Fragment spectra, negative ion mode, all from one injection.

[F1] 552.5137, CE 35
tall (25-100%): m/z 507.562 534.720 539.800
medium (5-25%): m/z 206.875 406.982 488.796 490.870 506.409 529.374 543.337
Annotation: Likely inorganic or metal-containing ion. Confidence 0.65. Retention time: 7.4 min.

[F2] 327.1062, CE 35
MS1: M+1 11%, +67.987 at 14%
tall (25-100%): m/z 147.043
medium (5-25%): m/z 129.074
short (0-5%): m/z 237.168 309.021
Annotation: Neutral losses: C6H12O6 to 147.043. Retention time: 12.1 min.

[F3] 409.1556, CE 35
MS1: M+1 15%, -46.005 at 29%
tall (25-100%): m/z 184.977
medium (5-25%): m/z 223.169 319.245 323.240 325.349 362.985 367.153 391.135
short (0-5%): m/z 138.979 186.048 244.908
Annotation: Formula candidates: C17H31O7P2- (score 0.24, explains 40%). Retention time: 12.3 min.

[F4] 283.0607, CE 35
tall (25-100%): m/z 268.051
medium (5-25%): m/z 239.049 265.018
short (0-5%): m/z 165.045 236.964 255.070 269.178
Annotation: No confident match or formula. Retention time: 6.6 min.

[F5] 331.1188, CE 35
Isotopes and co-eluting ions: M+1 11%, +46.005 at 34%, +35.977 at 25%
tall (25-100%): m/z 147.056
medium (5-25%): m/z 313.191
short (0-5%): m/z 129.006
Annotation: Formula candidates: C10H25N2O6P2- (score 0.12, explains 59%). Retention time: 11.9 min.

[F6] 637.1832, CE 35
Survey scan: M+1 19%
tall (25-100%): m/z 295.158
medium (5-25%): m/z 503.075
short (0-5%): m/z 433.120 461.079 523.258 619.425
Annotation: Formula candidates: C35H29N2O10- (score 0.39, explains 73%). Retention time: 14.3 min.

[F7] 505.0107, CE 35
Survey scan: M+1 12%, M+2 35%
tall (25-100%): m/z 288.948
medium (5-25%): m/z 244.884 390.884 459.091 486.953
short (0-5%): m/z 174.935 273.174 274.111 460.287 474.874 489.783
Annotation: Likely inorganic or metal-containing ion. Confidence 0.65. Retention time: 10.4 min.

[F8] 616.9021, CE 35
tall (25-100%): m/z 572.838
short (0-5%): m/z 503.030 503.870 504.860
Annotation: Likely inorganic or metal-containing ion. Confidence 0.65. Retention time: 10.1 min.

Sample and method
Listed for the study as a whole: Petroselinum crispum, blank sample
MS platform: LTQ-FT (Thermo Fisher Scientific)
This injection: treatment: greenhouse grown, 15N labeled; tissue: shoot; cultivar: Paramount; organism: Petroselinum crispum
Project: LC-MS analysis of parsley
